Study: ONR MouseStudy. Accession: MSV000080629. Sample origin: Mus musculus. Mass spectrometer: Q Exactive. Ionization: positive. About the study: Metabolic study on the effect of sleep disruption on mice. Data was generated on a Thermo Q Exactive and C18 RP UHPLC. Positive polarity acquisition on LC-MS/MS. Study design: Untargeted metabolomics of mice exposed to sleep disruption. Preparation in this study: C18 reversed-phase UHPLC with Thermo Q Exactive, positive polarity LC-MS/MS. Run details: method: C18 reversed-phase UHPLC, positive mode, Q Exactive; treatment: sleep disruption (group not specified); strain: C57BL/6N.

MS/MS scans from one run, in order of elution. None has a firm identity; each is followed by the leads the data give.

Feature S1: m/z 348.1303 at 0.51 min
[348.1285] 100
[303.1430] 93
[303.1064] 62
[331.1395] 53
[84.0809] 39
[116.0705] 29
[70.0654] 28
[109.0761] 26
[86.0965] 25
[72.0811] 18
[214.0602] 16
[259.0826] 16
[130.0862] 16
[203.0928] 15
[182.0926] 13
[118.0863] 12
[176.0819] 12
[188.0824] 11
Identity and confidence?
Best ion formula, uncertain: C14H22NO9+. This scan alone may not settle the call. (p = 0.69).
Fragment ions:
  182.0926 C10H14O3+•
  188.0824 C12H12O2+•
  203.0928 C9H15O5+
  259.0826 C11H15O7+
  303.1064 C13H19O8+
  348.1285 precursor

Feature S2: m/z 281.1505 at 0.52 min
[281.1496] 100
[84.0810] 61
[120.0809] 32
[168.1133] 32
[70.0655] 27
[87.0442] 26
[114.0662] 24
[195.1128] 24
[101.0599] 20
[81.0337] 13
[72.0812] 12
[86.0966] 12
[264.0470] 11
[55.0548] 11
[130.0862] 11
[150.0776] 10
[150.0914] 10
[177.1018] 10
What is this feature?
Best ion formula, uncertain: C14H21N2O4+. This scan alone may not settle the call. (p = 0.88).
Fragment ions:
  55.0548 C4H7+
  70.0655 C4H8N+
  72.0812 C4H10N+
  81.0337 C5H5O+
  84.0810 C5H10N+
  86.0966 C5H12N+
  87.0442 C4H7O2+
  101.0599 C5H9O2+
  120.0809 C8H10N+
  130.0862 C6H12NO2+
  150.0914 C9H12NO+
  177.1018 C10H13N2O+
  195.1128 C10H15N2O2+
  281.1496 precursor
Candidates, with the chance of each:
  30% C[N+](C)(C)CC(=O)NC(Cc1ccc(O)cc1)C(=O)O as [M]+
  8% Val-Tyr, CC(C)C(N)C(=O)NC(Cc1ccc(O)cc1)C(=O)O as [M+H]+
  62% something else

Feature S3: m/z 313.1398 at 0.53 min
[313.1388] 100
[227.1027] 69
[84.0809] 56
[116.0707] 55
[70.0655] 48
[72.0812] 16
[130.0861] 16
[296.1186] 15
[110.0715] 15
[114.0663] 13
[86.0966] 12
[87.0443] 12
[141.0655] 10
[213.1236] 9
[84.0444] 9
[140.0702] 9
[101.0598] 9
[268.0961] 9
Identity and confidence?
Candidate ion formulas, none certain: C14H21N2O6+ (score 0.88, explains 88%). The first would be C14H20N2O6 as [M+H]+. If C14H21N2O6+: fragments: 227.1027 C10H15N2O4+, 213.1236 C10H17N2O3+, 141.0655 C6H9N2O2+, 140.0702 C7H10NO2+, 130.0861 C6H12NO2+, 116.0707 C5H10NO2+, 101.0598 C5H9O2+, 87.0443 C4H7O2+, 86.0966 C5H12N+, 84.0809 C5H10N+, 84.0444 C4H6NO+, 72.0812 C4H10N+, 70.0655 C4H8N+.

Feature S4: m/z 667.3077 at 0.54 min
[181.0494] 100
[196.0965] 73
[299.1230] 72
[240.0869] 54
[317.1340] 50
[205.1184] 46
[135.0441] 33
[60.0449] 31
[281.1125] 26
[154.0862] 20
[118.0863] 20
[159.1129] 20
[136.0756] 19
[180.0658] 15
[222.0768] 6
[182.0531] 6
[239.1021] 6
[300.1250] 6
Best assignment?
Low-mass fragments fit 118.0863 C5H12NO2+, 60.0449 C2H6NO+.

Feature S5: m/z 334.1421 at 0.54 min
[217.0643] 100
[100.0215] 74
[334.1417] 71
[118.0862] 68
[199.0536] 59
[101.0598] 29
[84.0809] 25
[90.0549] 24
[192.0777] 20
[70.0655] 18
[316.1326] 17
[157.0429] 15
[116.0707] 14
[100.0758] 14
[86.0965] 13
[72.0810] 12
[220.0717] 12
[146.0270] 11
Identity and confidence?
Best ion formula, uncertain: C16H20N3O5+. This scan alone may not settle the call. (p = 0.66).
Fragment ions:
  70.0655 C4H8N+
  72.0810 C4H10N+
  84.0809 C5H10N+
  86.0965 C5H12N+
  90.0549 C3H8NO2+
  100.0758 C5H10NO+
  101.0598 C5H9O2+
  116.0707 C5H10NO2+
  118.0862 C5H12NO2+
  192.0777 C9H10N3O2+
  220.0717 C10H10N3O3+
  334.1417 precursor

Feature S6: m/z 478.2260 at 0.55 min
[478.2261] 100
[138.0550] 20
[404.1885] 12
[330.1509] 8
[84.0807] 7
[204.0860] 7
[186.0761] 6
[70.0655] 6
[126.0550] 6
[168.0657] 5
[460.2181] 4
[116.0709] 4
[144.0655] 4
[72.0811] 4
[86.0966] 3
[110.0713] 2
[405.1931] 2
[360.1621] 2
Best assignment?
Mass differences fit H2O to 460.2181. Candidate ion formulas, none certain: C25H36NO6S+ (score 0.60, explains 93%); C19H37NNaO11+ (score 0.38, explains 97%). The first would be C25H35NO6S as [M+H]+. If C25H36NO6S+: peaks explained: 460.2181 C25H34NO5S+, 404.1885 C22H30NO4S+, 360.1621 C20H26NO3S+, 204.0860 C8H14NO5+, 186.0761 C8H12NO4+, 168.0657 C8H10NO3+, 144.0655 C6H10NO3+, 138.0550 C7H8NO2+, 126.0550 C6H8NO2+, 116.0709 C5H10NO2+, 86.0966 C5H12N+, 84.0807 C5H10N+, 72.0811 C4H10N+, 70.0655 C4H8N+.

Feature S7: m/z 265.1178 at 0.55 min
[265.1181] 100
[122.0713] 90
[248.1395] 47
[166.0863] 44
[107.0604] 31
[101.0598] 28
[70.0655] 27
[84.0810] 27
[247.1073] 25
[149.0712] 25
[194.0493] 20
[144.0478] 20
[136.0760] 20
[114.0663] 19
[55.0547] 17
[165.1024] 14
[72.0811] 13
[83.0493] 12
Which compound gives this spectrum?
Best ion formula, uncertain: C13H17N2O4+. (p = 0.81).
Fragment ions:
  55.0547 C4H7+
  70.0655 C4H8N+
  72.0811 C4H10N+
  83.0493 C5H7O+
  84.0810 C5H10N+
  101.0598 C5H9O2+
  107.0604 C6H7N2+
  136.0760 C8H10NO+
  149.0712 C8H9N2O+
  165.1024 C9H13N2O+
  166.0863 C9H12NO2+
  247.1073 C13H15N2O3+
  265.1181 precursor

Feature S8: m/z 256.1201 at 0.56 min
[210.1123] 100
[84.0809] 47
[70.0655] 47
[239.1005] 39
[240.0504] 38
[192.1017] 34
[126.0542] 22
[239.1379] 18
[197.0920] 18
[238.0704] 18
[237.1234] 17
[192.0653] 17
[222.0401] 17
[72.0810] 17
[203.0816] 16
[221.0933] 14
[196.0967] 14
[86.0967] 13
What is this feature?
Low-mass fragments fit 86.0967 C5H12N+, 84.0809 C5H10N+, 72.0810 C4H10N+, 70.0655 C4H8N+. Possible markers: 84.0809 (lysine or pipecolate immonium), 70.0655 (proline immonium).

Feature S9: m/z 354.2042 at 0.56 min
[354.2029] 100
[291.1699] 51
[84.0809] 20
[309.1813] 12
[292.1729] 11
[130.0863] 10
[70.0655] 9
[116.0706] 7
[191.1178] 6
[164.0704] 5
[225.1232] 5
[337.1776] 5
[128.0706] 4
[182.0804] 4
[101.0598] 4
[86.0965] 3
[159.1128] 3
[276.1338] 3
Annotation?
Low-mass fragments fit 116.0706 C5H10NO2+, 86.0965 C5H12N+, 84.0809 C5H10N+, 70.0655 C4H8N+. Possible markers: 84.0809 (lysine or pipecolate immonium), 70.0655 (proline immonium). Candidate ion formulas, none certain: C17H28N3O5+ (score 0.46, explains 91%).

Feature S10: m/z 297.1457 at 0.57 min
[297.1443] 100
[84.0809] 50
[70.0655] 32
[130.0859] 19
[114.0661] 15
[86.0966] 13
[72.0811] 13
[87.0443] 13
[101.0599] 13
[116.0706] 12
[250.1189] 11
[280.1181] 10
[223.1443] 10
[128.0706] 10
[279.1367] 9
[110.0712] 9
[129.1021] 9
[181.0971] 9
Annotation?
Best ion formula, uncertain: C14H21N2O5+. This scan alone may not settle the call. (p = 0.87).
Fragment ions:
  70.0655 C4H8N+
  72.0811 C4H10N+
  84.0809 C5H10N+
  86.0966 C5H12N+
  87.0443 C4H7O2+
  101.0599 C5H9O2+
  116.0706 C5H10NO2+
  128.0706 C6H10NO2+
  129.1021 C6H13N2O+
  130.0859 C6H12NO2+
  181.0971 C9H13N2O2+
  223.1443 C12H19N2O2+
  280.1181 C14H18NO5+
  297.1443 precursor
Candidates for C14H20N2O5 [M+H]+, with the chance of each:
  36% NCCCC(NC(Cc1ccc(O)cc1)C(=O)O)C(=O)O
  64% something else

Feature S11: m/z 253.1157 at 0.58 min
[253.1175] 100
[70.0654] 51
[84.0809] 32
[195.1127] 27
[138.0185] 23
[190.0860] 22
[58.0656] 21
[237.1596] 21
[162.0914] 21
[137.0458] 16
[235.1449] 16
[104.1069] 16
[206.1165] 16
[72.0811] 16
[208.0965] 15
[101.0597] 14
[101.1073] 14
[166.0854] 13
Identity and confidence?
Tentatively N,N'-Diacetyl-lysine, CC(=O)NCCCCC(NC(C)=O)C(=O)O (C10H18N2O4, [M+Na]+). (p = 0.62).
Fragment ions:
  58.0656 C3H8N+
  70.0654 C4H8N+
  72.0811 C4H10N+
  84.0809 C5H10N+
  101.0597 C5H9O2+
  101.1073 C5H13N2+
  104.1069 C5H14NO+
  138.0185 C6H4NO3+
  162.0914 C10H12NO+
  166.0854 C9H12NO2+
  195.1127 C10H15N2O2+
  253.1175 precursor
Candidates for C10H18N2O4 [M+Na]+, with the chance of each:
  62% N,N'-Diacetyl-lysine, CC(=O)NCCCCC(NC(C)=O)C(=O)O
  38% something else

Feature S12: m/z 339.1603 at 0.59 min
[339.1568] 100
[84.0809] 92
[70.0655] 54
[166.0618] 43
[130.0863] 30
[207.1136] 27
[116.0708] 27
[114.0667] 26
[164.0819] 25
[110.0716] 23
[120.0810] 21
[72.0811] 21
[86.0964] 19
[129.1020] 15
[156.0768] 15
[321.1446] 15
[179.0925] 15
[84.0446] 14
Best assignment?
Low-mass fragments fit 120.0810 C8H10N+, 116.0708 C5H10NO2+, 86.0964 C5H12N+, 84.0809 C5H10N+, 84.0446 C4H6NO+, 72.0811 C4H10N+, 70.0655 C4H8N+. Possible markers: 120.0810 (phenylalanine immonium), 86.0964 (leucine or isoleucine immonium), 84.0809 (lysine or pipecolate immonium).

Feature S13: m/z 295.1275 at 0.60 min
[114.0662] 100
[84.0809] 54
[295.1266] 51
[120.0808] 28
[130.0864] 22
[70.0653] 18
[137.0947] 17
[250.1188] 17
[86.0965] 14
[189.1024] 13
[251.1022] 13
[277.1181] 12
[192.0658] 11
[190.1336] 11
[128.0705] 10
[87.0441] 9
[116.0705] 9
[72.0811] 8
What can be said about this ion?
Best ion formula, uncertain: C14H19N2O5+. (p = 0.63).
Fragment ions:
  70.0653 C4H8N+
  72.0811 C4H10N+
  84.0809 C5H10N+
  86.0965 C5H12N+
  87.0441 C4H7O2+
  120.0808 C8H10N+
  128.0705 C6H10NO2+
  130.0864 C6H12NO2+
  189.1024 C11H13N2O+
  192.0658 C10H10NO3+
  251.1022 C12H15N2O4+
  277.1181 C14H17N2O4+
  295.1266 precursor

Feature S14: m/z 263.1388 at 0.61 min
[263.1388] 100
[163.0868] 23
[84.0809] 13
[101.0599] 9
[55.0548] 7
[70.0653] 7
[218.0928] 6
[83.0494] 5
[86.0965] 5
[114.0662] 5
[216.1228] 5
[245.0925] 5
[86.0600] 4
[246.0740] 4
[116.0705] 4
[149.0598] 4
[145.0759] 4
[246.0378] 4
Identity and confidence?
Likely formula C14H18N2O3 ([M+H]+, ion C14H19N2O3+). (p = 0.79).
Fragment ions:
  55.0548 C4H7+
  70.0653 C4H8N+
  83.0494 C5H7O+
  84.0809 C5H10N+
  86.0600 C4H8NO+
  86.0965 C5H12N+
  101.0599 C5H9O2+
  116.0705 C5H10NO2+
  145.0759 C9H9N2+
  149.0598 C9H9O2+
  163.0868 C9H11N2O+
  218.0928 C13H14O3+•
  263.1388 precursor

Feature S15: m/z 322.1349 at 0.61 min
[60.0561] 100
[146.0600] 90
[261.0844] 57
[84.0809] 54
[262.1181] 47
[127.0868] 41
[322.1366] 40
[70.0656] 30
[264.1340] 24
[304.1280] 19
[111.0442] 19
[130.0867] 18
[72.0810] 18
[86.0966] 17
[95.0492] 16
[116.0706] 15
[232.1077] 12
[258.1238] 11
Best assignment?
Low-mass fragments fit 116.0706 C5H10NO2+, 86.0966 C5H12N+, 84.0809 C5H10N+, 72.0810 C4H10N+, 70.0656 C4H8N+. Possible markers: 86.0966 (leucine or isoleucine immonium), 84.0809 (lysine or pipecolate immonium), 70.0656 (proline immonium).

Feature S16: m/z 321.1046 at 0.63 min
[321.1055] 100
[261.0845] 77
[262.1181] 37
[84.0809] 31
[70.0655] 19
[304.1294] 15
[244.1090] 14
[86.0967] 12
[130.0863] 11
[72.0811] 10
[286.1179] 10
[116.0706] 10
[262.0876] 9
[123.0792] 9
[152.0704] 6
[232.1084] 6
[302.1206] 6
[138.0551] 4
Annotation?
Reads as metal adduct ion. (p = 0.54)

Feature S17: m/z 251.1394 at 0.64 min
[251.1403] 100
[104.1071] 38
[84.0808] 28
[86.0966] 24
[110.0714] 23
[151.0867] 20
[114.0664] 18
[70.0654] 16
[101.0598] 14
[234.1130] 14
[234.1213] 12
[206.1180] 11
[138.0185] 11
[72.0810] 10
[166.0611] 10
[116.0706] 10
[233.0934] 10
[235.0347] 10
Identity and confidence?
Best ion formula, uncertain: C13H19N2O3+. Another ion of the same compound would help confirm this. (p = 0.62).
Fragment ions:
  70.0654 C4H8N+
  72.0810 C4H10N+
  84.0808 C5H10N+
  86.0966 C5H12N+
  101.0598 C5H9O2+
  104.1071 C5H14NO+
  116.0706 C5H10NO2+
  138.0185 C6H4NO3+
  151.0867 C8H11N2O+
  206.1180 C12H16NO2+
  234.1130 C13H16NO3+
  251.1403 precursor

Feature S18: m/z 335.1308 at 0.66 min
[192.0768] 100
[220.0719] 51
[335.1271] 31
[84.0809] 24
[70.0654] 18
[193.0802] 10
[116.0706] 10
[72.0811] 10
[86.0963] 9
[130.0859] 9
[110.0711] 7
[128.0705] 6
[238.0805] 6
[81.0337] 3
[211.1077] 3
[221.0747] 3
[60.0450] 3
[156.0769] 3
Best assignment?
Low-mass fragments fit 116.0706 C5H10NO2+, 86.0963 C5H12N+, 84.0809 C5H10N+, 72.0811 C4H10N+, 70.0654 C4H8N+. Possible markers: 84.0809 (lysine or pipecolate immonium), 70.0654 (proline immonium).

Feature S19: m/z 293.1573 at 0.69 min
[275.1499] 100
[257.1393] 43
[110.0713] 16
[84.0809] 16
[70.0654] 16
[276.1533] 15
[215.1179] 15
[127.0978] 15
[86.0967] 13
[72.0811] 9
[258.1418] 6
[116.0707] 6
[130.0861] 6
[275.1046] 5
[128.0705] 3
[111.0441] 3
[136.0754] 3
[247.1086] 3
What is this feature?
Low-mass fragments fit 116.0707 C5H10NO2+, 86.0967 C5H12N+, 84.0809 C5H10N+, 72.0811 C4H10N+, 70.0654 C4H8N+. Possible markers: 84.0809 (lysine or pipecolate immonium), 70.0654 (proline immonium).

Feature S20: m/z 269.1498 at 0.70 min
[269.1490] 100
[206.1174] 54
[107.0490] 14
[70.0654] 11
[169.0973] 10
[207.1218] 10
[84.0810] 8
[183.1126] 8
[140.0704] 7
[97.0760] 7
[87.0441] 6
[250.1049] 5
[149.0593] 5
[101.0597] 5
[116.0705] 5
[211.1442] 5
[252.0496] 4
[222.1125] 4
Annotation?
Likely formula C13H20N2O4 ([M+H]+, ion C13H21N2O4+). (p = 0.75).
Fragment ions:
  70.0654 C4H8N+
  84.0810 C5H10N+
  87.0441 C4H7O2+
  97.0760 C5H9N2+
  101.0597 C5H9O2+
  107.0490 C7H7O+
  116.0705 C5H10NO2+
  140.0704 C7H10NO2+
  149.0593 C9H9O2+
  169.0973 C8H13N2O2+
  183.1126 C9H15N2O2+
  206.1174 C12H16NO2+
  211.1442 C11H19N2O2+
  222.1125 C12H16NO3+
  269.1490 precursor
Candidates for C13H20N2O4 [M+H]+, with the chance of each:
  17% NCCCCNC(Cc1ccc(O)c(O)c1)C(=O)O (in silico)
  5% C#CC1CCOC1C(=O)NCCCCC(N)C(=O)O
  78% something else

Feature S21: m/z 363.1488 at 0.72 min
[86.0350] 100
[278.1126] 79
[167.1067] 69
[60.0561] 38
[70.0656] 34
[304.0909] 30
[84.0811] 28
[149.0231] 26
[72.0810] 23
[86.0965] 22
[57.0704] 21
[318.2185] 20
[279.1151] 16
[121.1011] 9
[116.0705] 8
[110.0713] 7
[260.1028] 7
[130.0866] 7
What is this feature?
Low-mass fragments fit 116.0705 C5H10NO2+, 86.0965 C5H12N+, 84.0811 C5H10N+, 72.0810 C4H10N+, 70.0656 C4H8N+, 57.0704 C4H9+. Possible markers: 86.0965 (leucine or isoleucine immonium), 84.0811 (lysine or pipecolate immonium), 70.0656 (proline immonium).

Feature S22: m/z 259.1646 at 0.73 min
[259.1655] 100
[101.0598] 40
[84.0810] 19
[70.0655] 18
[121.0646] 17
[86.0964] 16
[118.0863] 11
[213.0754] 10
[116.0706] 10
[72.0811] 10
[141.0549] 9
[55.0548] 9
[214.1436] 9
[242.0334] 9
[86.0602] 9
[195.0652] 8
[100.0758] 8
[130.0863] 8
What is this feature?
Best ion formula, uncertain: C12H23N2O4+. (p = 0.54).
Fragment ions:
  55.0548 C4H7+
  70.0655 C4H8N+
  72.0811 C4H10N+
  84.0810 C5H10N+
  86.0602 C4H8NO+
  86.0964 C5H12N+
  100.0758 C5H10NO+
  101.0598 C5H9O2+
  116.0706 C5H10NO2+
  118.0863 C5H12NO2+
  121.0646 C8H9O+
  130.0863 C6H12NO2+
  141.0549 C7H9O3+
  214.1436 C11H20NO3+
  259.1655 precursor
Candidates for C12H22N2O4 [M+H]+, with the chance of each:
  9% N6-Cyclopentyloxycarbon-yl-lysine (Cyc), NC(CCCCNC(=O)OC1CCCC1)C(=O)O
  7% COC(=O)CCCN(C)C(=O)COC1(C)CNC1
  84% something else

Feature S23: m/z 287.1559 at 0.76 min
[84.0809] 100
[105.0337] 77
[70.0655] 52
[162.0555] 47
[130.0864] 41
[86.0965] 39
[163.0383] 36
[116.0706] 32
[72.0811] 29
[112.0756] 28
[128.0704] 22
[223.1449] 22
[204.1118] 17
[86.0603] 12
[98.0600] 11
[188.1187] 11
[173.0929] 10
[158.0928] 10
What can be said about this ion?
Low-mass fragments fit 116.0706 C5H10NO2+, 86.0965 C5H12N+, 86.0603 C4H8NO+, 84.0809 C5H10N+, 72.0811 C4H10N+, 70.0655 C4H8N+. Possible markers: 86.0965 (leucine or isoleucine immonium), 84.0809 (lysine or pipecolate immonium), 70.0655 (proline immonium).

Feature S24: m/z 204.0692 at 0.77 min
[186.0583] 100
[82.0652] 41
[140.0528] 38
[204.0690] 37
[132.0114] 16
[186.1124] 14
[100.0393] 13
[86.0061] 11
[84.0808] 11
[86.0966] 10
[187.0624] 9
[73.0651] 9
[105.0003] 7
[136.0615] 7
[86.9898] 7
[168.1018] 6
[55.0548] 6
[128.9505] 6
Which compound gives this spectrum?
Likely formula C8H13NO3S ([M+H]+, ion C8H14NO3S+). Likely class: Carboxylic acids and derivatives. (p = 0.82).
Fragment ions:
  55.0548 C4H7+
  73.0651 C4H9O+
  82.0652 C5H8N+
  84.0808 C5H10N+
  86.0061 C3H4NS+
  86.0966 C5H12N+
  86.9898 C3H3OS+
  100.0393 C4H6NO2+
  105.0003 C3H5O2S+
  132.0114 C4H6NO2S+
  140.0528 C7H10NS+
  186.0583 C8H12NO2S+
  204.0690 precursor

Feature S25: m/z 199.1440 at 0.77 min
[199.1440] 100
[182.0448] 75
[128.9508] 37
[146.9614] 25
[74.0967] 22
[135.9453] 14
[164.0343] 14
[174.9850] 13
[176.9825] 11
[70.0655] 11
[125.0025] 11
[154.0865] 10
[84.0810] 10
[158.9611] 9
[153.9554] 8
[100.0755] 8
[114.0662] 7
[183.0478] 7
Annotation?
Best ion formula, uncertain: C10H19N2O2+. Some main peaks are unassigned, so the spectrum may be mixed.
